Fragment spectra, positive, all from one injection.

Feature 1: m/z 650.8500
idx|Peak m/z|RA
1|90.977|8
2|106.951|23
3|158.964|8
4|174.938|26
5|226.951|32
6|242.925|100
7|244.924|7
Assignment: Likely inorganic or metal-containing ion. tR 157 s.

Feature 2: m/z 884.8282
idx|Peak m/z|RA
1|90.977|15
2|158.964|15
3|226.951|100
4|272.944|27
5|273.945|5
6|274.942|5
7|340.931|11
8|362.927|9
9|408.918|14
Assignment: Probably not a sample metabolite as such: salt cluster ion, C12H23O24S2PNa7K2+. tR 156 s.

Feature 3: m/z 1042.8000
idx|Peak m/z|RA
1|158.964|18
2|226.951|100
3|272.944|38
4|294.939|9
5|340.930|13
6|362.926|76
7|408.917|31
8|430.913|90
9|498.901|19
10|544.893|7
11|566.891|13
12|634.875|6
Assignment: Probably not a sample metabolite as such: salt cluster ion, C15H13O28F3Na15+. tR 158 s.

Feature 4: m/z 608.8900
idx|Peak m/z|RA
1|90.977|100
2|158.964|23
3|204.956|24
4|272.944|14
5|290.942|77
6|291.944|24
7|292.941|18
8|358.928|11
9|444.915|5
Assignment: Likely inorganic or metal-containing ion. tR 149 s.

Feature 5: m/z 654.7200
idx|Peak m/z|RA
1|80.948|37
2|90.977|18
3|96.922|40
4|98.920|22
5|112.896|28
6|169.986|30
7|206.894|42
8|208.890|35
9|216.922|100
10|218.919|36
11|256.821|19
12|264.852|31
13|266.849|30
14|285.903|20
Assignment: Likely inorganic or metal-containing ion. tR 166 s.

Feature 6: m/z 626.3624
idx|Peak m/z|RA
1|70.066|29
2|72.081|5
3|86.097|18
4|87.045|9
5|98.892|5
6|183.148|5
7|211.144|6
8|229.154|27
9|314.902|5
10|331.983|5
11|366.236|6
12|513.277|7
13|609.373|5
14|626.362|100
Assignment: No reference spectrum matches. No formula scored well. Low-mass fragments fit 87.045 C4H7O2+, 86.097 C5H12N+, 72.081 C4H10N+, 70.066 C4H8N+. tR 580 s.

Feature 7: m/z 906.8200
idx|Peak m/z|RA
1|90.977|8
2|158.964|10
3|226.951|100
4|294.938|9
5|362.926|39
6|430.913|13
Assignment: Probably not a sample metabolite as such: salt cluster ion, C13H13O26Na14+. tR 162 s.

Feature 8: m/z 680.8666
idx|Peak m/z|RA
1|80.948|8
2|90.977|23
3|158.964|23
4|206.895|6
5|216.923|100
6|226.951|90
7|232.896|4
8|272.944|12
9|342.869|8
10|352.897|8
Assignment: Likely inorganic or metal-containing ion. tR 164 s.

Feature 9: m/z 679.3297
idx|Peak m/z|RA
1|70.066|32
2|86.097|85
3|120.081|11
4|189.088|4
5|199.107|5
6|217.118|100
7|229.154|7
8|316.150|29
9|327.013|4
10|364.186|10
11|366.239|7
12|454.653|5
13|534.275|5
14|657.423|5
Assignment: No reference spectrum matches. No formula scored well. Low-mass fragments fit 120.081 C8H10N+, 86.097 C5H12N+, 70.066 C4H8N+. tR 578 s.

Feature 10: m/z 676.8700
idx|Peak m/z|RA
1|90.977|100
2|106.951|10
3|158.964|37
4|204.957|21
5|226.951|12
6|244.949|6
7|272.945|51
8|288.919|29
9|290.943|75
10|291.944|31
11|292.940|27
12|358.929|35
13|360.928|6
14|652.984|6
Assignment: Likely inorganic or metal-containing ion. tR 150 s.

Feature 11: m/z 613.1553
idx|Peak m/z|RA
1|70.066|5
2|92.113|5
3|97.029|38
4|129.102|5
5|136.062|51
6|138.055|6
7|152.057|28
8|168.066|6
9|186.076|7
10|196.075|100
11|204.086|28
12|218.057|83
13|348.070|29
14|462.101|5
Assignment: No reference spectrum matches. No formula scored well. Low-mass fragments fit 97.029 C5H5O2+, 70.066 C4H8N+. tR 179 s.

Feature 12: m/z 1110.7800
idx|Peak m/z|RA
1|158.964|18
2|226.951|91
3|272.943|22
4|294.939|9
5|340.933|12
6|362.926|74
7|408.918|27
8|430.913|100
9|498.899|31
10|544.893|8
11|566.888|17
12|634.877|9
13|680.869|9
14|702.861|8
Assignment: Probably not a sample metabolite as such: salt cluster ion, C16H12O28F6Na15+. tR 160 s.

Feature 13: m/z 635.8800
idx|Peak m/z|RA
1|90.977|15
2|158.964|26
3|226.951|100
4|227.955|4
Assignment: Likely inorganic or metal-containing ion. tR 160 s.

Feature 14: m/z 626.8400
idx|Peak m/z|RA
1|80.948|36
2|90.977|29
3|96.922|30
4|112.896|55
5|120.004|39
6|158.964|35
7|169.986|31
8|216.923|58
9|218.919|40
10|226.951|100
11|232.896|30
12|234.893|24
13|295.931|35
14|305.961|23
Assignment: Likely inorganic or metal-containing ion. tR 165 s.

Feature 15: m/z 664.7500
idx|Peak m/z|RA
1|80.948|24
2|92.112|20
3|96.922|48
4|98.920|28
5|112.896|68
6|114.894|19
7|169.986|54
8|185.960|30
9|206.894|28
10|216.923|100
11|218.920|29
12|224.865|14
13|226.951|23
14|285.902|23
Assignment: Likely inorganic or metal-containing ion. tR 166 s.

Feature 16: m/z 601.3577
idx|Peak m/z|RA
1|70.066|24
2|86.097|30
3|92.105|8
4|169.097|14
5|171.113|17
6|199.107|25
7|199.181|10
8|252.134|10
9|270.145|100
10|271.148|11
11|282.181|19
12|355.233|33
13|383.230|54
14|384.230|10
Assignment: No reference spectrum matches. No formula scored well. Low-mass fragments fit 86.097 C5H12N+, 70.066 C4H8N+. tR 543 s.

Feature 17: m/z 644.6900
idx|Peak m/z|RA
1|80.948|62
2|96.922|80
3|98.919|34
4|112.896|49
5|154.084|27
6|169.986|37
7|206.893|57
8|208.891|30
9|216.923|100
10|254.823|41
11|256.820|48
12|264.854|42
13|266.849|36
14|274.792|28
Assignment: Likely inorganic or metal-containing ion. tR 167 s.

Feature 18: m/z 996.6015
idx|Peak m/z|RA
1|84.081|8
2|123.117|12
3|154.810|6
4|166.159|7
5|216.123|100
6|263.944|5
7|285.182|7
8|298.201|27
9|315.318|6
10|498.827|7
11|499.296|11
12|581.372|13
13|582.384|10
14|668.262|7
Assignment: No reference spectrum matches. No formula scored well. Low-mass fragments fit 166.159 C11H20N+, 123.117 C9H15+, 84.081 C5H10N+. tR 560 s.

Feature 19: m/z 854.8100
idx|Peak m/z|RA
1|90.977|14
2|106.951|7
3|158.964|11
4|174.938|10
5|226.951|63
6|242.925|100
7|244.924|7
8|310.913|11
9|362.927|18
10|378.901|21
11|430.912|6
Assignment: Probably not a sample metabolite as such: salt cluster ion, C12H12O24Na12K+. tR 163 s.

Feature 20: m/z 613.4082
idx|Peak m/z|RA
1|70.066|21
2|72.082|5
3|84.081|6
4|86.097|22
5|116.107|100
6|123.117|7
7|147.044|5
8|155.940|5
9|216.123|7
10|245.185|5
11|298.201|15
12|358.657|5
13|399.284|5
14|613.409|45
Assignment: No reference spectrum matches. No formula scored well. Low-mass fragments fit 123.117 C9H15+, 116.107 C6H14NO+, 86.097 C5H12N+, 84.081 C5H10N+, 70.066 C4H8N+. tR 552 s.

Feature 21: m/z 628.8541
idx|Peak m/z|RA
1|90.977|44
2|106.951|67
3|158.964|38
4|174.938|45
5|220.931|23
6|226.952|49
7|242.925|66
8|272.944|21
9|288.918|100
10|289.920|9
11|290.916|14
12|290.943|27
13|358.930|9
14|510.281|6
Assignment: Likely inorganic or metal-containing ion. tR 155 s.

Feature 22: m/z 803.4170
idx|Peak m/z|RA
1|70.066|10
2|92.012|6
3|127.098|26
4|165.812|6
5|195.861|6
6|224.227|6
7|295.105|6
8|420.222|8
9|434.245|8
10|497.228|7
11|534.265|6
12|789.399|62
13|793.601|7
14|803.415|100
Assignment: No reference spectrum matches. No formula scored well. Low-mass fragments fit 127.098 C5H11N4+, 70.066 C4H8N+. tR 580 s.

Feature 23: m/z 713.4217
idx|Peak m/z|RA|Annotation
1|84.081|10|C5H10N+
2|123.117|18|C9H15+
3|159.065|5|C7H11O4+
4|166.159|8|C11H20N+
5|216.123|100|C10H18NO4+
6|217.127|15|
7|242.138|5|
8|285.181|6|C14H25N2O4+
9|298.201|39|
10|299.204|8|
11|499.301|18|
12|500.304|7|
13|713.421|12|C36H61N2O12+ precursor
Assignment: Tentative composition C36H61N2O12+. tR 575 s.

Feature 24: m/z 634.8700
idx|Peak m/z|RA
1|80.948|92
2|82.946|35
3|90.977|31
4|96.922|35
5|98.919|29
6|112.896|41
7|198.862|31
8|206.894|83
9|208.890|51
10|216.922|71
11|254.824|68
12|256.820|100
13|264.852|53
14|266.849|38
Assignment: Likely inorganic or metal-containing ion. tR 166 s.

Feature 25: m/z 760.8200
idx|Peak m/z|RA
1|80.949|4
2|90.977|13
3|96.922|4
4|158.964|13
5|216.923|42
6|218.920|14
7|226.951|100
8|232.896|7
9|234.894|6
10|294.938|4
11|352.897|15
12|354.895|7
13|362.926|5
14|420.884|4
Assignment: Probably not a sample metabolite as such: salt cluster ion, C10H10O20ClNa12+. tR 164 s.

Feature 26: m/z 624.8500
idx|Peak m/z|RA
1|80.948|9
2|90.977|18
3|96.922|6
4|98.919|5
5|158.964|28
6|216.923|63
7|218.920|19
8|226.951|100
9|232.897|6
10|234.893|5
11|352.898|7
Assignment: Likely inorganic or metal-containing ion. tR 164 s.

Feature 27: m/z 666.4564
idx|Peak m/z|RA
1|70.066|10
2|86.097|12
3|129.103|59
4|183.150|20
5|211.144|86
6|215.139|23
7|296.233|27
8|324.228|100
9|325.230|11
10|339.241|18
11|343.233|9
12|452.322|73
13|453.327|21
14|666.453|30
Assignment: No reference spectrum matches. No formula scored well. Low-mass fragments fit 129.103 C6H13N2O+, 86.097 C5H12N+, 70.066 C4H8N+. tR 554 s.

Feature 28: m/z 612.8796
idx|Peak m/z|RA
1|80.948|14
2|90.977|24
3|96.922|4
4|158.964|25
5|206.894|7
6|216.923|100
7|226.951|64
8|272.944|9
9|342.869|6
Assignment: Likely inorganic or metal-containing ion. tR 164 s.

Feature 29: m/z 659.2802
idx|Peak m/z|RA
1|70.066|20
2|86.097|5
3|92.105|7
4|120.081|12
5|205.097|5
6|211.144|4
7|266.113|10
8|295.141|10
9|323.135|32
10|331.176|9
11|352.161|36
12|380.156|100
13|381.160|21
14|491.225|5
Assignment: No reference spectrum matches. Tentative formulas, best first: C33H43N2O12+ (score 0.19, explains 93%). Low-mass fragments fit 120.081 C8H10N+, 86.097 C5H12N+, 70.066 C4H8N+. tR 568 s.

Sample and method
Sample origin: Theonella swinhoei
Acquired on: Q Exactive
Preparation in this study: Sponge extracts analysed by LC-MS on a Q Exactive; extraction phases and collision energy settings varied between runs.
Run details: material: sponge tissue
Project: Theonella swinhoei (white chemotype)
